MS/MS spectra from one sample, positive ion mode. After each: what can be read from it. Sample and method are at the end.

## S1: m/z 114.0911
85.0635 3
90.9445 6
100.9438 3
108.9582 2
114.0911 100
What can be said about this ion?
Best ion formula, uncertain: C6H12NO+. tR 1.0 min.

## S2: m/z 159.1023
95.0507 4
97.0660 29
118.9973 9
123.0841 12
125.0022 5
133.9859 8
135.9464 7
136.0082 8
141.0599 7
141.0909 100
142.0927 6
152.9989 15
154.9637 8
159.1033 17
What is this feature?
Ion C8H15O3+, likely [M+H]+ of C8H14O3; structure open. This scan alone may not settle the call. (p = 0.88). tR 1.1 min.
Peaks:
- m/z 141.0909 C8H13O2+ (H2O lost)
- m/z 159.1033 C8H15O3+ (precursor)

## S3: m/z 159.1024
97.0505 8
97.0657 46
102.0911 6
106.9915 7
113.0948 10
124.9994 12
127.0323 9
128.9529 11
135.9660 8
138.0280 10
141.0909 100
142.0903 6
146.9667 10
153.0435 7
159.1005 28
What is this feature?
Ion C8H15O3+, likely [M+H]+ of C8H14O3; structure open. This scan alone may not settle the call. (p = 0.81). tR 1.1 min.
Peaks:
- m/z 97.0657 C6H9O+ (C2H6O2 lost)
- m/z 141.0909 C8H13O2+ (H2O lost)
- m/z 159.1005 C8H15O3+ (precursor)

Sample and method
Species: Homo sapiens
Mass spectrometer: maXis
Sample: material: feces
Data set: Danone fermentation study
